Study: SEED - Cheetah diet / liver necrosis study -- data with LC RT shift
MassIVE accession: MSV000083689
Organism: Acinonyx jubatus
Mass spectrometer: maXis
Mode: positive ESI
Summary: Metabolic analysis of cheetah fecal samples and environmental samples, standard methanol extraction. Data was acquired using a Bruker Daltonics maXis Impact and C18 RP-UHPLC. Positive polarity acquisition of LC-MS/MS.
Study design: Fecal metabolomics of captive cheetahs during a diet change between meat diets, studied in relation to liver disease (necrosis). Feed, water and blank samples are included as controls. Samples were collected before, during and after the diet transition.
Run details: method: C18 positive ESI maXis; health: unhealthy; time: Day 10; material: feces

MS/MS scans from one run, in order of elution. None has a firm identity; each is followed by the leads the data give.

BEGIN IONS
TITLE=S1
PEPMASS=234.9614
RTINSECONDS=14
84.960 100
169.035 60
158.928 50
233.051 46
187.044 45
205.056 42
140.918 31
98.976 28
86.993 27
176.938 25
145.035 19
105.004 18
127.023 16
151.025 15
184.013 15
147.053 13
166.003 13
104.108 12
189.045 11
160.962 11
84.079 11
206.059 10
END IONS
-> Likely inorganic or metal-containing ion. This scan alone may not settle the call. Confidence 0.78.

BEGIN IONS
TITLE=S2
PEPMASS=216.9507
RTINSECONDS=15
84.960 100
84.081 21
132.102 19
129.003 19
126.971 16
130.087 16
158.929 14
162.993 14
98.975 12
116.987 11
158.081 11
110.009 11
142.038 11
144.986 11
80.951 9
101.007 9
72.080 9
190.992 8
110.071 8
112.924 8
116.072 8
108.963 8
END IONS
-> Likely inorganic or metal-containing ion. This scan alone may not settle the call. Confidence 0.78.

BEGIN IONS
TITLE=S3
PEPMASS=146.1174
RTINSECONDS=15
87.044 100 C4H7O2+ loss of C3H9N
146.117 41 C7H16NO2+ precursor
84.081 10 C5H10N+ loss of C2H6O2
144.102 9
84.959 5
88.048 5
84.045 4 C4H6NO+ loss of C3H10O
60.083 3
END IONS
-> Tentatively Acetylcholine, CC(=O)OCC[N+](C)(C)C (C7H16NO2, [M]+). Confidence 0.57.
Possible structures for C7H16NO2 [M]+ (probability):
Acetylcholine, CC(=O)OCC[N+](C)(C)C 0.57
Deoxycarnitine, C[N+](C)(C)CCCC(=O)O 0.09
something else 0.34

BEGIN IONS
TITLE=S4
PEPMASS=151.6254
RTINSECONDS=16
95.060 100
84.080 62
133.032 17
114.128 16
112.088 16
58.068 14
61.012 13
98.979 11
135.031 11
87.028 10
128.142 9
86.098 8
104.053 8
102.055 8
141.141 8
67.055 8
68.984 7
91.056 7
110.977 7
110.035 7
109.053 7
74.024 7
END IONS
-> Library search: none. No formula scored well.

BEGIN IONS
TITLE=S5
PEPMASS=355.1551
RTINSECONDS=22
136.061 100 C5H6N5+ protonated adenine
250.093 83 C10H12N5O3+ (*CC1OC(n2cnc3c(N)ncnc32)C(O)C1O)
97.029 38 C5H5O2+
251.096 7
137.065 5
298.096 5 C11H16N5O3S+ loss of C3H7N
163.044 4
110.068 4
179.084 4
119.037 3
232.083 3
END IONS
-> Likely S-Adenosylmethioninamine, C[S+](CCCN)CC1OC(n2cnc3c(N)ncnc32)C(O)C1O (C14H23N6O3S, [M]+). Class: 5'-deoxyribonucleosides. Confidence 0.80.
Possible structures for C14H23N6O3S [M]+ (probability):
S-Adenosylmethioninamine, C[S+](CCCN)CC1OC(n2cnc3c(N)ncnc32)C(O)C1O 0.80
something else 0.20

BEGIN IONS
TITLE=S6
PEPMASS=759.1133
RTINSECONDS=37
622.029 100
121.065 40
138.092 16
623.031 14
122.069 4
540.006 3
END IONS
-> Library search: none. No formula scored well. Fragments with one fitting formula: 138.092 C8H12NO+, 121.065 C8H9O+.

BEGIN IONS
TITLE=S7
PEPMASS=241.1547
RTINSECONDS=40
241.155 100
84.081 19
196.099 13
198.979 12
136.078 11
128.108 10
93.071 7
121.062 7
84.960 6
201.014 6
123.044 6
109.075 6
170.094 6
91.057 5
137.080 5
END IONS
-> Ion formula probably C12H21N2O3+.

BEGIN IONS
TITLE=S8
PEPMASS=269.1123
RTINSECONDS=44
137.045 100 C4H9O5+
121.065 29 C8H9O+
164.998 24
183.007 23
198.980 23
216.990 21
219.030 18
136.063 16 C7H8N2O+•
201.018 15
152.057 9
252.021 8
197.057 8
234.008 7
208.977 7
212.960 6
179.045 5 C8H7N2O3+ loss of C4H10O2
138.050 5
132.064 4
113.098 4
135.033 4
84.961 4
110.074 4
END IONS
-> Ion formula probably C12H17N2O5+. This scan alone may not settle the call. Confidence 0.67.
Possible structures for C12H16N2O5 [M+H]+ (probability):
Tyrosyl-Serine, NC(Cc1ccc(O)cc1)C(=O)NC(CO)C(=O)O 0.10
Ser-Tyr, NC(CO)C(=O)NC(Cc1ccc(O)cc1)C(=O)O 0.10
something else 0.80
